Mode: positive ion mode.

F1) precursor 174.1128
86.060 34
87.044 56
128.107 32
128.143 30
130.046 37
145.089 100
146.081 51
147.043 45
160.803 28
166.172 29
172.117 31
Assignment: Ion formula probably C8H16NO3+. It comes off at 64 s.

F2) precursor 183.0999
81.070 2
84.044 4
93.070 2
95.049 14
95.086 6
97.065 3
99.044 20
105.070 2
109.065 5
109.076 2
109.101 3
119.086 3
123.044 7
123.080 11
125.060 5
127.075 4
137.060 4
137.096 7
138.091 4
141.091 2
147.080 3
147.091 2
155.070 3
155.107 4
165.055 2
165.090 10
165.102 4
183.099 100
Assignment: Precursor loses H2O to 165.090. Low-mass fragments fit 155.107 C9H15O2+, 155.070 C8H11O3+, 141.091 C8H13O2+, 138.091 C8H12NO+, 137.096 C9H13O+, 137.060 C8H9O2+, 127.075 C7H11O2+, 125.060 C7H9O2+, 123.080 C8H11O+, 123.044 C7H7O2+, 119.086 C9H11+, 109.101 C8H13+, 109.076 C6H9N2+, 109.065 C7H9O+, 105.070 C8H9+, 99.044 C5H7O2+, 97.065 C6H9O+, 95.086 C7H11+, 95.049 C6H7O+, 93.070 C7H9+, 81.070 C6H9+. It comes off at 50 s.

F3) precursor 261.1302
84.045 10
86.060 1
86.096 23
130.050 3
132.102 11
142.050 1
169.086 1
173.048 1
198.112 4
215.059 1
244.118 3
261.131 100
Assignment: Low-mass fragments fit 132.102 C6H14NO2+. It comes off at 62 s.

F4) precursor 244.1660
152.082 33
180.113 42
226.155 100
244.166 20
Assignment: Precursor loses H2O to 226.155. Candidate ion formulas, none certain: C11H22N3O3+ 0.60. Top candidate: [M+H]+ of C11H21N3O3. Under C11H22N3O3+: main product ions: 226.155 C11H20N3O2+, 180.113 C9H14N3O+. It comes off at 66 s.

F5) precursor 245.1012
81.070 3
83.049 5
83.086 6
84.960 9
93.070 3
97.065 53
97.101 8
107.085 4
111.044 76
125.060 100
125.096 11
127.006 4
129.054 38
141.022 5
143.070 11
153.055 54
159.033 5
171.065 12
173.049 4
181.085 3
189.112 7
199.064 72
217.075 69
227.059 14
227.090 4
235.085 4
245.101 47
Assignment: Ion formula probably C11H17O6+. This ion alone may not settle the call. It comes off at 58 s.
Annotated peaks: m/z 245.101 C11H17O6+ precursor | m/z 189.112 C9H17O4+ | m/z 171.065 C8H11O4+ | m/z 153.055 C8H9O3+ | m/z 143.070 C7H11O3+ | m/z 129.054 C6H9O3+ | m/z 125.096 C8H13O+ | m/z 125.060 C7H9O2+ | m/z 111.044 C6H7O2+ | m/z 97.101 C7H13+ | m/z 97.065 C6H9O+ | m/z 83.086 C6H11+ | m/z 83.049 C5H7O+

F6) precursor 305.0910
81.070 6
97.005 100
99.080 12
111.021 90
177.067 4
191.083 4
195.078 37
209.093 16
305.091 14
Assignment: Ion formula probably C9H23O7P2+. Class: Organic phosphonic acids and derivatives. It comes off at 62 s.
Annotated peaks: m/z 305.091 C9H23O7P2+ precursor | m/z 209.093 C8H18O4P+ | m/z 195.078 C7H16O4P+ | m/z 191.083 C8H16O3P+ | m/z 111.021 C2H8O3P+ | m/z 99.080 C6H11O+ | m/z 97.005 CH6O3P+ | m/z 81.070 C6H9+

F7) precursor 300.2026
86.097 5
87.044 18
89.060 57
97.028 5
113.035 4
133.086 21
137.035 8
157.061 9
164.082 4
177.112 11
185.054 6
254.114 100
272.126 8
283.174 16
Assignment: Ion formula probably C12H30NO7+. A better scan would help confirm this. It comes off at 51 s.
Annotated peaks: m/z 283.174 C12H27O7+ | m/z 133.086 C6H13O3+ | m/z 97.028 C5H5O2+ | m/z 89.060 C4H9O2+ | m/z 87.044 C4H7O2+

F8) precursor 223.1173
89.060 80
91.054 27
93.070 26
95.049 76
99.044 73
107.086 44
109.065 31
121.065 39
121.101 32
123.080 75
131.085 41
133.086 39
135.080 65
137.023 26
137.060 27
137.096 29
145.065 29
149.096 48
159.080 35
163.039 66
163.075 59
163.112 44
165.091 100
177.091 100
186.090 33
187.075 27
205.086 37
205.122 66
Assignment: The ion is C9H19O6+. A better scan would help confirm this. It comes off at 69 s.

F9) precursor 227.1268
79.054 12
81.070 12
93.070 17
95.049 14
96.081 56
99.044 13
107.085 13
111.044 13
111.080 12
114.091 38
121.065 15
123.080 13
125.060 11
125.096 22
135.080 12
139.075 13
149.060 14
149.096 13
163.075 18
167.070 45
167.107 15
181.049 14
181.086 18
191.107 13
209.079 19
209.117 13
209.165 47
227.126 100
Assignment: Ion formula probably C12H19O4+. A better scan would help confirm this. It comes off at 60 s.
Annotated peaks: m/z 227.126 C12H19O4+ precursor | m/z 209.117 C12H17O3+ | m/z 191.107 C12H15O2+ | m/z 181.086 C10H13O3+ | m/z 167.107 C10H15O2+ | m/z 167.070 C9H11O3+ | m/z 163.075 C10H11O2+ | m/z 149.096 C10H13O+ | m/z 149.060 C9H9O2+ | m/z 139.075 C8H11O2+ | m/z 135.080 C9H11O+ | m/z 125.096 C8H13O+ | m/z 125.060 C7H9O2+ | m/z 123.080 C8H11O+ | m/z 121.065 C8H9O+ | m/z 111.080 C7H11O+ | m/z 111.044 C6H7O2+ | m/z 107.085 C8H11+ | m/z 99.044 C5H7O2+ | m/z 95.049 C6H7O+ | m/z 93.070 C7H9+ | m/z 81.070 C6H9+ | m/z 79.054 C6H7+

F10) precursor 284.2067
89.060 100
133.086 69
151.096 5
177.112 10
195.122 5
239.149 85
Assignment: [M+NH4]+ of C12H26O6; best candidate, uncertain: 3,6,9,12,15-Pentaoxaheptadecan-1-ol, CCOCCOCCOCCOCCOCCO. Class: Organooxygen compounds. It comes off at 57 s.
Possible structures for C12H26O6 [M+NH4]+ (probability): 3,6,9,12,15-Pentaoxaheptadecan-1-ol, CCOCCOCCOCCOCCOCCO (55%) | something else (45%)
Annotated peaks: m/z 239.149 C10H23O6+ | m/z 195.122 C8H19O5+ | m/z 151.096 C6H15O4+ | m/z 133.086 C6H13O3+ | m/z 89.060 C4H9O2+

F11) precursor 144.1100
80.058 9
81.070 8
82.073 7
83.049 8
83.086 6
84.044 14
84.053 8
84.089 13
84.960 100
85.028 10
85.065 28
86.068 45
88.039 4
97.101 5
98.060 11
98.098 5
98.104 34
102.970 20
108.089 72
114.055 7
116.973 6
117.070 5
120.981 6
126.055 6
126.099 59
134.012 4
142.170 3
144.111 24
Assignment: The ion is C8H15O2+. The selected precursor is its M+1 isotope peak. It comes off at 62 s.

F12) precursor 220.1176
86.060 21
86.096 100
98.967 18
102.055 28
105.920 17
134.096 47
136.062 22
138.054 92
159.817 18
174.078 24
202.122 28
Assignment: Ion formula probably C9H18NO5+. Class: Carboxylic acids and derivatives. It comes off at 49 s.
Possible structures for C9H17NO5 [M+H]+ (probability): 2-(2-hydroxyethoxycarbonylamino)-4-methylpentanoic acid, CC(C)CC(NC(=O)OCCO)C(=O)O (11%) | something else (89%)
Annotated peaks: m/z 138.054 C7H8NO2+ | m/z 102.055 C4H8NO2+ | m/z 86.096 C5H12N+ | m/z 86.060 C4H8NO+

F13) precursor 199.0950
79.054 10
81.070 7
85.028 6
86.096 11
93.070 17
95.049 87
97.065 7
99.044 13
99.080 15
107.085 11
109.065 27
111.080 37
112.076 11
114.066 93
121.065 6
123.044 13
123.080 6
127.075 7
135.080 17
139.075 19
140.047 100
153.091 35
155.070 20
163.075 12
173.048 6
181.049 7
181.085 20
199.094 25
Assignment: Precursor loses H2O to 181.085. Low-mass fragments fit 155.070 C8H11O3+, 153.091 C9H13O2+, 135.080 C9H11O+, 127.075 C7H11O2+, 123.080 C8H11O+, 123.044 C7H7O2+, 121.065 C8H9O+, 114.066 C4H8N3O+, 111.080 C7H11O+, 109.065 C7H9O+, 107.085 C8H11+, 99.080 C6H11O+, 99.044 C5H7O2+, 97.065 C6H9O+, 95.049 C6H7O+, 93.070 C7H9+, 85.028 C4H5O2+, 81.070 C6H9+, 79.054 C6H7+. It comes off at 57 s.

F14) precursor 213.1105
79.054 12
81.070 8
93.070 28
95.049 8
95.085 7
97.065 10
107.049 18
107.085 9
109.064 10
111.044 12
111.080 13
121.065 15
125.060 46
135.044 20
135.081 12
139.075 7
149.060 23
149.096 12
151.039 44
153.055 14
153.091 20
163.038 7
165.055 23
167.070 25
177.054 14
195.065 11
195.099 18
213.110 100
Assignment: Ion formula probably C9H18NaO4+. A better scan would help confirm this. It comes off at 61 s.
Annotated peaks: m/z 213.110 C9H18NaO4+ precursor | m/z 195.099 C9H16NaO3+ | m/z 153.091 C9H13O2+ | m/z 139.075 C8H11O2+ | m/z 135.081 C9H11O+ | m/z 125.060 C7H9O2+ | m/z 121.065 C8H9O+ | m/z 111.080 C7H11O+ | m/z 111.044 C6H7O2+ | m/z 109.064 C7H9O+ | m/z 107.085 C8H11+ | m/z 107.049 C7H7O+ | m/z 97.065 C6H9O+ | m/z 95.085 C7H11+ | m/z 95.049 C6H7O+ | m/z 93.070 C7H9+ | m/z 81.070 C6H9+ | m/z 79.054 C6H7+

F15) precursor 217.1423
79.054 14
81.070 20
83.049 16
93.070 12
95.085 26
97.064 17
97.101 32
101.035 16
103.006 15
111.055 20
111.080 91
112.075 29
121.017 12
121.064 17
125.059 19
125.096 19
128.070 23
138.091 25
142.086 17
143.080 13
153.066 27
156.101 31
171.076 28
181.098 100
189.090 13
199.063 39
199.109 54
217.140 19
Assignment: Ion formula probably C11H21O4+. A better scan would help confirm this. It comes off at 50 s.

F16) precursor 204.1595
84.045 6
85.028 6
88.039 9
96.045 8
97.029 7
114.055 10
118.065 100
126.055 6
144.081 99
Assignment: Ion formula probably C10H22NO3+. It comes off at 63 s.

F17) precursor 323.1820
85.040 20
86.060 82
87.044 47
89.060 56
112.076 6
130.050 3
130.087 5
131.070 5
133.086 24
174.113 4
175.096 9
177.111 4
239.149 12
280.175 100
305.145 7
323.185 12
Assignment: Precursor loses HNCO to 280.175. Low-mass fragments fit 133.086 C6H13O3+, 131.070 C6H11O3+, 130.087 C6H12NO2+, 112.076 C6H10NO+, 89.060 C4H9O2+, 87.044 C4H7O2+, 86.060 C4H8NO+, 85.040 C3H5N2O+. Commonly read as 133.086 (polyethylene glycol unit), 89.060 (polyethylene glycol unit), though other structures fit. Candidate ion formulas, none certain: C13H27N2O7+ 0.09. It comes off at 69 s.

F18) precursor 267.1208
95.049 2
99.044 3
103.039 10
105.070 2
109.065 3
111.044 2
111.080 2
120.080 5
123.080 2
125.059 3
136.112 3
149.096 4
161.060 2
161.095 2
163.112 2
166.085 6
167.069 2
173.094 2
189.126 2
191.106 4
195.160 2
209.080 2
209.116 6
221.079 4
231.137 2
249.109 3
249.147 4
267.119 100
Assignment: Precursor loses C2H6O to 221.079. Low-mass fragments fit 149.096 C10H13O+, 136.112 C9H14N+, 120.080 C8H10N+, 111.044 C6H7O2+, 109.065 C7H9O+, 105.070 C8H9+, 103.039 C4H7O3+, 95.049 C6H7O+. Commonly read as 120.080 (phenylalanine immonium), though other structures fit. It comes off at 61 s.

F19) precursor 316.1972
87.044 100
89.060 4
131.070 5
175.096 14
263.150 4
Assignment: Ion formula probably C12H30NO8+. It comes off at 71 s.
Annotated peaks: m/z 263.150 C12H23O6+ | m/z 131.070 C6H11O3+ | m/z 89.060 C4H9O2+ | m/z 87.044 C4H7O2+

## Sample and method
Study organism: Homo sapiens
Acquired on: Q Exactive
Setting: house
Material: surface swab
Extract: ethanol
Project: Homechem LCMS data
